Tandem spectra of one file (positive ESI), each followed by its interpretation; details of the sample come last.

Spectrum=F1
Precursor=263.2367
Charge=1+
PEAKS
57.070: 11 [C4H9+]
67.055: 30 [C5H7+ (C13H24O lost)]
69.070: 13 [C5H9+ (C13H22O lost)]
81.070: 59 [C6H9+ (C12H22O lost)]
83.086: 12 [C6H11+ (C12H20O lost)]
93.070: 16 [C7H9+ (C11H22O lost)]
95.086: 65 [C7H11+ (C11H20O lost)]
107.086: 16 [C8H11+ (C10H20O lost)]
109.101: 47 [C8H13+ (C10H18O lost)]
119.086: 15 [C9H11+ (C9H20O lost)]
121.101: 22 [C9H13+ (C9H18O lost)]
123.117: 21 [C9H15+ (C9H16O lost)]
133.101: 24 [C10H13+ (C8H18O lost)]
135.117: 17 [C10H15+ (C8H16O lost)]
137.133: 11 [C10H17+ (C8H14O lost)]
147.117: 19 [C11H15+ (C7H16O lost)]
149.133: 14 [C11H17+ (C7H14O lost)]
161.133: 18 [C12H17+ (C6H14O lost)]
163.148: 16 [C12H19+ (C6H12O lost)]
175.149: 12 [C13H19+ (C5H12O lost)]
245.227: 58 [C18H29+ (H2O lost)]
263.237: 100 [C18H31O+ precursor]
ID: Composition C18H31O+; not identified further. Likely class: Fatty Acyls. Elutes at 7.9 min.

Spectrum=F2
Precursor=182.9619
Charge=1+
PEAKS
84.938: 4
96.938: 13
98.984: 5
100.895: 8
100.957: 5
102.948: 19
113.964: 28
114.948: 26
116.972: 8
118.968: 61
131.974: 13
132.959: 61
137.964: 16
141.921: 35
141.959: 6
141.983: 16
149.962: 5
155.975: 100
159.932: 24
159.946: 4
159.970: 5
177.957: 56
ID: Likely inorganic or metal-containing ion. Elutes at 7.9 min.

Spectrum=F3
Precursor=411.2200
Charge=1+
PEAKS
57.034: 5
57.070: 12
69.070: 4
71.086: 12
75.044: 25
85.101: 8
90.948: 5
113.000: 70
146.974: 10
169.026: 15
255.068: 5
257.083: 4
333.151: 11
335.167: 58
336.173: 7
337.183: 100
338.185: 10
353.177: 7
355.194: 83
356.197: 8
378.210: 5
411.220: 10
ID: Fragments with one fitting formula: 85.101 C6H13+, 75.044 C3H7O2+, 71.086 C5H11+, 57.070 C4H9+. Elutes at 7.8 min.

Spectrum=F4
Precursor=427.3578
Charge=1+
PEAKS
57.070: 5 [C4H9+]
69.070: 27 [C5H9+]
76.954: 2
81.070: 5 [C6H9+]
83.086: 10 [C6H11+]
95.086: 5 [C7H11+]
97.101: 3
109.101: 4 [C8H13+]
129.961: 2
149.097: 4 [C10H13O+]
163.111: 3
165.091: 100 [C10H13O2+]
175.112: 3
177.091: 3
179.107: 3
191.107: 10 [C12H15O2+]
203.108: 3
205.123: 14 [C13H17O2+]
219.139: 3
264.042: 2
427.356: 4 [C29H47O2+ precursor]
ID: Likely formula C29H46O2 ([M+H]+, ion C29H47O2+). Likely class: Prenol lipids. Elutes at 8.0 min.
Ranked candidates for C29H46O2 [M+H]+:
  CC(C)=CCCC(C)=CCCC(C)CCCC1(C)CCc2c(C)c(O)c(C)c(C)c2O1: 0.49
  not listed: 0.51

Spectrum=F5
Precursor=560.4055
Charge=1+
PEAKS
86.097: 23 [C5H12N+]
104.107: 100 [C5H14NO+]
146.982: 8 [C2H5NaO4P+]
290.785: 2
452.944: 2
501.332: 48 [C25H51NaO6P+ (C3H9N lost)]
502.336: 7
560.406: 9 [C28H60NNaO6P+ precursor]
ID: Likely the lipid LPC O-20:0 (C28H60NO6P, [M+Na]+). Elutes at 7.9 min.

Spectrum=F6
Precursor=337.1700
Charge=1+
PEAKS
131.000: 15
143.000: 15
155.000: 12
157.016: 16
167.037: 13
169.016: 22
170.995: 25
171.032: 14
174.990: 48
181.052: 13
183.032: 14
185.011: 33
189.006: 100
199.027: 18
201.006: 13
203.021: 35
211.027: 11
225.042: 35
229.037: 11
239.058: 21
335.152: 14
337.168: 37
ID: Likely nickel adduct ion: NiC15H35O2S+. Elutes at 7.9 min.

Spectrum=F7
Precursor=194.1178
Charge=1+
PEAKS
58.066: 20 [C3H8N+ (C8H8O2 lost)]
107.049: 3 [C7H7O+ (C4H9NO lost)]
109.959: 5
135.044: 63 [C8H7O2+ (C3H9N lost)]
136.048: 1
188.925: 1
194.118: 100 [C11H16NO2+ precursor]
ID: [M]+ of C11H16NO2; best candidate, uncertain: (4-carboxyphenyl)methyl-trimethylazanium, C[N+](C)(C)Cc1ccc(C(=O)O)cc1. Elutes at 8.0 min.
Ranked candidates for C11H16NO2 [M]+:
  (4-carboxyphenyl)methyl-trimethylazanium, C[N+](C)(C)Cc1ccc(C(=O)O)cc1: 0.58
  (3-carboxyphenyl)methyl-trimethylazanium, C[N+](C)(C)Cc1cccc(C(=O)O)c1: 0.06
  not listed: 0.36

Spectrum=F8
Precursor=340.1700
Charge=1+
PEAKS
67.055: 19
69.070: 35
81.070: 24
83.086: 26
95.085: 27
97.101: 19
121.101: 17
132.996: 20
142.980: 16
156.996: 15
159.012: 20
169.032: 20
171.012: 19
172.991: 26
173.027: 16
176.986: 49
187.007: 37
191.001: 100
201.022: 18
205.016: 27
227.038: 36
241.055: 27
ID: Fragments with one fitting formula: 121.101 C9H13+, 97.101 C7H13+, 95.085 C7H11+, 83.086 C6H11+, 81.070 C6H9+, 69.070 C5H9+, 67.055 C5H7+. Elutes at 8.0 min.

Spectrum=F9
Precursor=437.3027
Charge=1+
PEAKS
55.055: 4 [C4H7+]
57.070: 8 [C4H9+]
67.055: 5 [C5H7+]
69.070: 12 [C5H9+]
71.086: 5 [C5H11+]
75.044: 10 [C3H7O2+]
81.070: 6 [C6H9+]
83.086: 14 [C6H11+]
95.086: 7 [C7H11+]
97.101: 15 [C7H13+]
109.102: 3
111.117: 7 [C8H15+]
113.000: 100 [CH6O4P+]
169.026: 7 [C4H10O5P+]
187.037: 5 [C4H12O6P+]
ID: Likely formula C22H45O6P ([M+H]+, ion C22H46O6P+). Likely class: Glycerophospholipids. Elutes at 7.9 min.
Ranked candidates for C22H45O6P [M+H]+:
  CCCCCCCCC=CCCCCCCCCOCC(O)COP(=O)(O)OC (in silico): 0.18
  not listed: 0.82

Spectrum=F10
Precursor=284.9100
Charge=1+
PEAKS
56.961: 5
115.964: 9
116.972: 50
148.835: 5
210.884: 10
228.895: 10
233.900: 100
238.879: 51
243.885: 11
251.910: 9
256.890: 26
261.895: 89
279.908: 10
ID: Likely inorganic or metal-containing ion. Elutes at 8.1 min.

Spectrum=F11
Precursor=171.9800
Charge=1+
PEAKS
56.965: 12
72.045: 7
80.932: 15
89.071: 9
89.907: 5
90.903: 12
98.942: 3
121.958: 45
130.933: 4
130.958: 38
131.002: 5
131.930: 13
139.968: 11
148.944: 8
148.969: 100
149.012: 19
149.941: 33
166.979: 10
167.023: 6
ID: Likely inorganic or metal-containing ion. Elutes at 8.0 min.

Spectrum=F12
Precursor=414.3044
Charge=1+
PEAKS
56.050: 23 [C3H6N+]
65.070: 3
69.070: 4 [C5H9+]
80.037: 3
81.070: 5 [C6H9+]
95.086: 6 [C7H11+]
104.053: 75 [C4H10NS+]
113.934: 3
133.032: 45 [C5H9O2S+]
135.117: 5 [C10H15+]
146.188: 3
150.059: 100 [C5H12NO2S+]
317.200: 4
366.303: 17
ID: Likely the lipid FA 18:1 amide of methionine (C23H43NO3S, [M+H]+). Elutes at 8.0 min.

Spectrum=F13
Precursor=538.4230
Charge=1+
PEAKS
60.081: 4 [C3H10N+]
86.097: 10 [C5H12N+]
104.107: 100 [C5H14NO+]
105.110: 2
125.000: 6 [C2H6O4P+]
184.074: 14 [C5H15NO4P+]
538.424: 9 [C28H61NO6P+ precursor]
ID: Likely formula C28H60NO6P ([M+H]+, ion C28H61NO6P+). Likely class: Glycerophospholipids. Elutes at 7.8 min.

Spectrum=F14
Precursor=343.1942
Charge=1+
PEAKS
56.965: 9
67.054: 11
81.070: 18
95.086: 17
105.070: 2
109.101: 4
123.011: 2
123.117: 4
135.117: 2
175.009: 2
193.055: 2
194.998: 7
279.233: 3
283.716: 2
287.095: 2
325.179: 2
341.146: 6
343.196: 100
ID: Fragments with one fitting formula: 135.117 C10H15+, 123.117 C9H15+, 109.101 C8H13+, 105.070 C8H9+, 95.086 C7H11+, 81.070 C6H9+, 67.054 C5H7+. Elutes at 7.9 min.

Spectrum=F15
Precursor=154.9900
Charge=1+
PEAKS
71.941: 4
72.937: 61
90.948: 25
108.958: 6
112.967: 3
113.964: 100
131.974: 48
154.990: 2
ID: Likely inorganic or metal-containing ion. Elutes at 8.0 min.

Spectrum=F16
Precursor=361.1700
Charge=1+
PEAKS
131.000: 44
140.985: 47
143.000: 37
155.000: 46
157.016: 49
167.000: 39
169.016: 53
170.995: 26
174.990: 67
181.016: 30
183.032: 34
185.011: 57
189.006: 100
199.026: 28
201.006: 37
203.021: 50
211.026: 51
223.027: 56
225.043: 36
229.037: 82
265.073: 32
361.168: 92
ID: Likely nickel adduct ion: NiC17H35O2S+. Elutes at 7.8 min.

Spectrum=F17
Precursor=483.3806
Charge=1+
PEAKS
60.081: 14
85.029: 100 [C4H5O2+]
86.032: 7
104.107: 6
187.036: 12 [C9H8NaO3+]
244.833: 6
268.024: 7
341.306: 11 [C21H41O3+ (C9H11Na lost)]
426.846: 6
429.360: 7
483.379: 32 [C30H52NaO3+ precursor]
ID: Best ion formula, uncertain: C30H52NaO3+. This scan alone may not settle the call. Elutes at 8.0 min.

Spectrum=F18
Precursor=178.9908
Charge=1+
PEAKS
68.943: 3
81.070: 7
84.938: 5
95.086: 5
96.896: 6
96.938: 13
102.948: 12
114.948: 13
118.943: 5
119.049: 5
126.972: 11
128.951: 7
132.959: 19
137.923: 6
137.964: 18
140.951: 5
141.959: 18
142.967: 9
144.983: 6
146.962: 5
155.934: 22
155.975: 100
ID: Likely inorganic or metal-containing ion. Elutes at 8.0 min.

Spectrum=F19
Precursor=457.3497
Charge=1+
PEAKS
57.070: 2
60.081: 4
66.036: 1
85.029: 47 [C4H5O2+]
192.941: 3
266.953: 2
357.931: 2
358.793: 2
401.670: 2
457.350: 100 [C24H50NaO6+ precursor]
ID: [M+Na]+ of C24H50O6; a weak lead is CCCCCCCCCCCCCCOCCOCCOCCOCCOCCO or something close to it. Likely class: Organooxygen compounds. This ion alone may not settle the call. Elutes at 7.9 min.

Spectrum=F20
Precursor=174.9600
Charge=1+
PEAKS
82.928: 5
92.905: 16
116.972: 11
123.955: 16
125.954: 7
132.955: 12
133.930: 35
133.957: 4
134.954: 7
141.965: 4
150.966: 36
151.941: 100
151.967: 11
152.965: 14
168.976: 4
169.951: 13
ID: Likely inorganic or metal-containing ion. Elutes at 8.0 min.

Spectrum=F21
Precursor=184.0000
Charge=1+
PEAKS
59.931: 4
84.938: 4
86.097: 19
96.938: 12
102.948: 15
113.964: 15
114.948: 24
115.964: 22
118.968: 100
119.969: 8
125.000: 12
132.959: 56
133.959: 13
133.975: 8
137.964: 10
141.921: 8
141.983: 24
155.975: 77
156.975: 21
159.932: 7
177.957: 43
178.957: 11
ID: Likely inorganic or metal-containing ion. Elutes at 8.1 min.

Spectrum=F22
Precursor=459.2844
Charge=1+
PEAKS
57.071: 5 [C4H9+]
109.102: 4 [C8H13+]
134.982: 10 [CH5NaO4P+]
165.092: 7 [C10H13O2+]
184.048: 4
191.897: 4
215.919: 5
331.168: 4
365.304: 22 [C21H42NaO3+ (CH3O3P lost)]
393.728: 5
408.342: 5
459.285: 100 [C22H45NaO6P+ precursor]
ID: Likely formula C22H45O6P ([M+Na]+, ion C22H45NaO6P+). This ion alone may not settle the call. Elutes at 7.9 min.

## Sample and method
Source: Mus musculus
Acquired on: Q Exactive
Study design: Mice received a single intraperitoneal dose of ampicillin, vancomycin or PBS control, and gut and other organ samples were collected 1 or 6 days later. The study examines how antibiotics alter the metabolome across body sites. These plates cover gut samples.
Extract: methanol-water (1:1)
Method: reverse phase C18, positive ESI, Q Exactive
Title: ABX 3D Mouse Plates 1-16
MassIVE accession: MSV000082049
